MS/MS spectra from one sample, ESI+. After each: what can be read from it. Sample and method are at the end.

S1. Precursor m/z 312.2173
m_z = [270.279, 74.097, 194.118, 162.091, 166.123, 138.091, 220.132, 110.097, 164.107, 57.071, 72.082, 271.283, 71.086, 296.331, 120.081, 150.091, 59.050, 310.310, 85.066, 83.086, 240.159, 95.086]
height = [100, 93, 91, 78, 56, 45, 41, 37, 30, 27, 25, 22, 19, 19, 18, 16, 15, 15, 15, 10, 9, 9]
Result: Ion formula probably C17H30NO4+. Elutes at 12.4 min.
Chance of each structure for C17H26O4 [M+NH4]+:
Embelin, CCCCCCCCCCCC1=C(O)C(=O)C=C(O)C1=O (30%)
other (70%)
Peak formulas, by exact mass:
57.071 = C4H9+
59.050 = C3H7O+
71.086 = C5H11+
72.082 = C4H10N+
74.097 = C4H12N+
83.086 = C6H11+
85.066 = C5H9O+
95.086 = C7H11+
110.097 = C7H12N+
120.081 = C8H10N+
138.091 = C8H12NO+
150.091 = C9H12NO+
162.091 = C10H12NO+
164.107 = C10H14NO+
166.123 = C10H16NO+
194.118 = C11H16NO2+

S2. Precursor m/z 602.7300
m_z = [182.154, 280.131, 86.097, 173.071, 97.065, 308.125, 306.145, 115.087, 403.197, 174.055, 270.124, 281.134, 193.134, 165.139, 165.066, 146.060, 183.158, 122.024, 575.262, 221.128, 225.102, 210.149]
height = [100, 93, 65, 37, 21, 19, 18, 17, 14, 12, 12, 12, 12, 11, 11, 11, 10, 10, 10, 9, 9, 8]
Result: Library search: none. No formula scored well. Fragments with one fitting formula: 165.139 C10H17N2+, 115.087 C5H11N2O+, 97.065 C6H9O+, 86.097 C5H12N+. Elutes at 12.2 min.

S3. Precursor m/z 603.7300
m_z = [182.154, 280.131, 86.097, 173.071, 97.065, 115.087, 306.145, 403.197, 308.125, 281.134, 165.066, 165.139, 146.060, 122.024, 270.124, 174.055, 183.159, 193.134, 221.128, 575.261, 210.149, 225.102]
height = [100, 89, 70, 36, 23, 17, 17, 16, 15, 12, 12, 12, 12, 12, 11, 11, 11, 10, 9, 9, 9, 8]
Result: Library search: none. No formula scored well. Fragments with one fitting formula: 165.139 C10H17N2+, 115.087 C5H11N2O+, 97.065 C6H9O+, 86.097 C5H12N+. Elutes at 12.2 min.

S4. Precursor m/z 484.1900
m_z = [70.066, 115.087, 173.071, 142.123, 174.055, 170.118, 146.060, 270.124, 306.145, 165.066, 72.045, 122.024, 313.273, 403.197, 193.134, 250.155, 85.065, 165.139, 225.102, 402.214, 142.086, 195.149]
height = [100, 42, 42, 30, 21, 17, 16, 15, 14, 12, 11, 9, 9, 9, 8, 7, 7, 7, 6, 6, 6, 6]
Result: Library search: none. No formula scored well. Fragments with one fitting formula: 165.139 C10H17N2+, 142.086 C7H12NO2+, 115.087 C5H11N2O+, 85.065 C5H9O+, 72.045 C3H6NO+, 70.066 C4H8N+. Elutes at 12.1 min.

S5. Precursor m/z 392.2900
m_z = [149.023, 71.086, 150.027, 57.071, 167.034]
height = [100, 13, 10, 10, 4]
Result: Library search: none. No formula scored well. Fragments with one fitting formula: 71.086 C5H11+, 57.071 C4H9+. Elutes at 12.4 min.

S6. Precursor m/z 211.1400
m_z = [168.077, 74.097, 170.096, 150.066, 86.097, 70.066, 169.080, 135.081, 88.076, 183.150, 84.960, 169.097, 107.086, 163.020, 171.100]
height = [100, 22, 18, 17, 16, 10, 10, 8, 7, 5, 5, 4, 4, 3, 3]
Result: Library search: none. No formula scored well. Elutes at 12.1 min.

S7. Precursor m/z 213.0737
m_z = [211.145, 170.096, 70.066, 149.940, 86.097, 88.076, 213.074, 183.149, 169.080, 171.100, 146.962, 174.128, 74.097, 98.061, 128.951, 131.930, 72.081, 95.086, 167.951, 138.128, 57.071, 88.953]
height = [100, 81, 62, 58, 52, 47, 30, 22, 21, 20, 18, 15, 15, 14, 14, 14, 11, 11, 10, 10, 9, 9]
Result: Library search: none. No formula scored well. Fragments with one fitting formula: 70.066 C4H8N+, 57.071 C4H9+. Elutes at 12.5 min.

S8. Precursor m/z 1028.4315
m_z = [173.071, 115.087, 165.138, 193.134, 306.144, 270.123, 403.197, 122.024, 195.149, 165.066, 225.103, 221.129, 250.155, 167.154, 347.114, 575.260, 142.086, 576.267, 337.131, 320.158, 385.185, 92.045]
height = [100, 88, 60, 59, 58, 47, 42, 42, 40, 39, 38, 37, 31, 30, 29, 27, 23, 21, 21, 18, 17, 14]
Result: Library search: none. No formula scored well. Fragments with one fitting formula: 167.154 C10H19N2+, 115.087 C5H11N2O+. Elutes at 12.4 min.

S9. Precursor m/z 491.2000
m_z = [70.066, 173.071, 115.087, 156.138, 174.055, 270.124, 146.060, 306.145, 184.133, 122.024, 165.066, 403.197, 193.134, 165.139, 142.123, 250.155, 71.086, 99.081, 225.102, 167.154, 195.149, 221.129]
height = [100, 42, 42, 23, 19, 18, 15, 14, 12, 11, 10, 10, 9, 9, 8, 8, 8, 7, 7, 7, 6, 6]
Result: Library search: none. Ranked ion formulas (unconfirmed): C19H31N4O11+ (100% of fragment height). Fragments with one fitting formula: 167.154 C10H19N2+, 165.139 C10H17N2+, 115.087 C5H11N2O+, 99.081 C6H11O+, 71.086 C5H11+, 70.066 C4H8N+. Elutes at 12.5 min.

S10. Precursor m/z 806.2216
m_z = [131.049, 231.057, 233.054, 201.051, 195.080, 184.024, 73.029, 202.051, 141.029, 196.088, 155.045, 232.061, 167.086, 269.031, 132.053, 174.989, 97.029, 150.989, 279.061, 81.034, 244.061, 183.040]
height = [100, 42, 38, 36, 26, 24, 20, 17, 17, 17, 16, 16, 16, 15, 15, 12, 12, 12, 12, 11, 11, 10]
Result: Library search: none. No formula scored well. Fragments with one fitting formula: 141.029 C5H5N2O3+, 97.029 C5H5O2+, 81.034 C5H5O+, 73.029 C3H5O2+. Elutes at 12.7 min.

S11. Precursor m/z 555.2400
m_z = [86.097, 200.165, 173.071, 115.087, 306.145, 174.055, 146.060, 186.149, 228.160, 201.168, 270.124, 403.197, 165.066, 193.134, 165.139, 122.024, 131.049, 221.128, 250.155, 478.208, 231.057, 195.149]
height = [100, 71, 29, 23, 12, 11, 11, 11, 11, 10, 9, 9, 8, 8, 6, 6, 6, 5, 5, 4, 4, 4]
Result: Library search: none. No formula scored well. Fragments with one fitting formula: 165.139 C10H17N2+, 115.087 C5H11N2O+, 86.097 C5H12N+. Elutes at 12.7 min.

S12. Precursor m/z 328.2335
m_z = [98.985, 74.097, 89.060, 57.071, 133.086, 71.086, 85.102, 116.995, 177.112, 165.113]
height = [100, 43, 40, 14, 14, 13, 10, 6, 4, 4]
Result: Ion formula probably C14H34NO7+. Elutes at 12.3 min.
Peak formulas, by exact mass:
57.071 = C4H9+
71.086 = C5H11+
85.102 = C6H13+
89.060 = C4H9O2+
133.086 = C6H13O3+

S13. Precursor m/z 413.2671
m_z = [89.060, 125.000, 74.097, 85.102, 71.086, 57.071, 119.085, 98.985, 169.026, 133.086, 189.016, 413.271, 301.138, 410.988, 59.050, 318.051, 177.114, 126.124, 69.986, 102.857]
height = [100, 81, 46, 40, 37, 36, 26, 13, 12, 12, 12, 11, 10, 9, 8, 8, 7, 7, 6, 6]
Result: Ion formula probably C19H42O7P+. Elutes at 12.1 min.
Chance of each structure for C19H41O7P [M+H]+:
2-[2-(2-tridecoxyethoxy)ethoxy]ethyl dihydrogen phosphate, CCCCCCCCCCCCCOCCOCCOCCOP(=O)(O)O (18%)
CC(C)CCCCCCCCCCOCCOCCOCCOP(=O)(O)O (6%)
CCCCCCCCCCCCCOP(=O)(O)OCCOCCOCCO (3%)
other (73%)
Peak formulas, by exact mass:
57.071 = C4H9+
59.050 = C3H7O+
71.086 = C5H11+
85.102 = C6H13+
89.060 = C4H9O2+
98.985 = H4O4P+
119.085 = C9H11+
125.000 = C2H6O4P+
133.086 = C6H13O3+
169.026 = C4H10O5P+
189.016 = C3H10O7P+
413.271 = C19H42O7P+ (precursor)

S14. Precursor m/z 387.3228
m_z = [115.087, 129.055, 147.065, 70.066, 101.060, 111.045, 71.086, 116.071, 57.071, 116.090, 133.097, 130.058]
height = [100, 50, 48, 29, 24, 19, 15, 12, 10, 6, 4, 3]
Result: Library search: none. Ranked ion formulas (unconfirmed): C21H43N2O4+ (87% of fragment height). Top candidate: [M+H]+ of C21H42N2O4. Assuming C21H43N2O4+: fragment formulas: 147.065 C6H11O4+, 129.055 C6H9O3+, 116.071 C5H10NO2+, 115.087 C5H11N2O+, 111.045 C6H7O2+, 101.060 C5H9O2+, 71.086 C5H11+, 70.066 C4H8N+, 57.071 C4H9+. Elutes at 12.6 min.

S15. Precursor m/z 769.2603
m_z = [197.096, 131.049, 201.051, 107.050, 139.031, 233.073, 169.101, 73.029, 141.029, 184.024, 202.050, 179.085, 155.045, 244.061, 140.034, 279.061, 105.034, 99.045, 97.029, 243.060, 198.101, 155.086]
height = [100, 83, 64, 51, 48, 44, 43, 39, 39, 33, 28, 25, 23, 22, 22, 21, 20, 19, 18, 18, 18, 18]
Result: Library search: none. No formula scored well. Fragments with one fitting formula: 169.101 C13H13+, 155.086 C12H11+, 107.050 C7H7O+, 99.045 C5H7O2+, 97.029 C5H5O2+, 73.029 C3H5O2+. Elutes at 12.6 min.

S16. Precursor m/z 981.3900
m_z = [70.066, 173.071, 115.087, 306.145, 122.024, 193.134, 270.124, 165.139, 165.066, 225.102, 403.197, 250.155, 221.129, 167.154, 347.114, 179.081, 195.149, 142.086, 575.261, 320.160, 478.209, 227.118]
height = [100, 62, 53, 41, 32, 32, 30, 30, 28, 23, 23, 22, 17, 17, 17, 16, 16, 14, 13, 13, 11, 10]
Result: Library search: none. No formula scored well. Fragments with one fitting formula: 167.154 C10H19N2+, 165.139 C10H17N2+, 115.087 C5H11N2O+, 70.066 C4H8N+. Elutes at 12.5 min.

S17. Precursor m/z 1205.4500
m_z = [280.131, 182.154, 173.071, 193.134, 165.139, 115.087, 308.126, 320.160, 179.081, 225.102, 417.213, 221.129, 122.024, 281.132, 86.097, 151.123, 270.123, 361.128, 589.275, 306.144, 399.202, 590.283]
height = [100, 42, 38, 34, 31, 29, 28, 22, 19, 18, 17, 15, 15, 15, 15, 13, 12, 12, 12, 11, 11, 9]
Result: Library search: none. No formula scored well. Fragments with one fitting formula: 165.139 C10H17N2+, 151.123 C9H15N2+, 115.087 C5H11N2O+, 86.097 C5H12N+. Elutes at 12.4 min.

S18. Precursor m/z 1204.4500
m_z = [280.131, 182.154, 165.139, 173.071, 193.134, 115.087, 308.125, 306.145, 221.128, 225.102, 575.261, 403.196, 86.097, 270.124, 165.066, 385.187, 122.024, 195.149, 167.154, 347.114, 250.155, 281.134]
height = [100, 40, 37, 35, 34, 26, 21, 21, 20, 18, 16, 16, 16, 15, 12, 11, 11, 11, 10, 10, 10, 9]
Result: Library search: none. No formula scored well. Fragments with one fitting formula: 167.154 C10H19N2+, 165.139 C10H17N2+, 115.087 C5H11N2O+, 86.097 C5H12N+. Elutes at 12.3 min.

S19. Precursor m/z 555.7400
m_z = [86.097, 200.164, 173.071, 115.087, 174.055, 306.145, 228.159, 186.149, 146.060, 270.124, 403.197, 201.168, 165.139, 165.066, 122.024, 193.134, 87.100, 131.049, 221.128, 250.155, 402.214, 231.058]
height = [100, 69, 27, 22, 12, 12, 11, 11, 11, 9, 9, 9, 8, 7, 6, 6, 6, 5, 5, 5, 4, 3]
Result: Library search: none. No formula scored well. Fragments with one fitting formula: 165.139 C10H17N2+, 115.087 C5H11N2O+, 86.097 C5H12N+. Elutes at 12.7 min.

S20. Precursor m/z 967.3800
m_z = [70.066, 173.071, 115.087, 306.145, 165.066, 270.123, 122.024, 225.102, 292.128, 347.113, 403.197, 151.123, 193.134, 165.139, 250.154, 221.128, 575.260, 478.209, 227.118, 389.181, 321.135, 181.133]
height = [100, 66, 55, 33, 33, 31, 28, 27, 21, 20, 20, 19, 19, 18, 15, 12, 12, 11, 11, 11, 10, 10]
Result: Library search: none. No formula scored well. Fragments with one fitting formula: 165.139 C10H17N2+, 151.123 C9H15N2+, 115.087 C5H11N2O+, 70.066 C4H8N+. Elutes at 12.1 min.

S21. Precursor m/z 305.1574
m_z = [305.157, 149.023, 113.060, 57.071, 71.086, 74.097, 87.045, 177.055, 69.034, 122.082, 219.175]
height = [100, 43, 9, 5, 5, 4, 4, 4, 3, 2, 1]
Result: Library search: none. Ranked ion formulas (unconfirmed): C12H26NaO7+ (55% of fragment height). Fragments with one fitting formula: 113.060 C6H9O2+, 87.045 C4H7O2+, 74.097 C4H12N+, 71.086 C5H11+, 69.034 C4H5O+. Elutes at 12.1 min.

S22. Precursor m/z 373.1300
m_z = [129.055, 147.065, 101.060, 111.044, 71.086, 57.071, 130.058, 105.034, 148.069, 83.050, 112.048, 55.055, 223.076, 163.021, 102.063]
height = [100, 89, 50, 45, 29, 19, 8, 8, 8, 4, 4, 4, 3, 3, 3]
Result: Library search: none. Ranked ion formulas (unconfirmed): C20H21O7+ (80% of fragment height). Fragments with one fitting formula: 129.055 C6H9O3+, 111.044 C6H7O2+, 101.060 C5H9O2+, 71.086 C5H11+, 57.071 C4H9+. Elutes at 12.1 min.

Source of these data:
Source: Theonella swinhoei
MS platform: Q Exactive
Study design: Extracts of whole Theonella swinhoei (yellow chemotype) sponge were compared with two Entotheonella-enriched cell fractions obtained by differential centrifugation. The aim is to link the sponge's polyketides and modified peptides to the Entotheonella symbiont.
Strain: yellow chemotype
Material: whole sponge
Data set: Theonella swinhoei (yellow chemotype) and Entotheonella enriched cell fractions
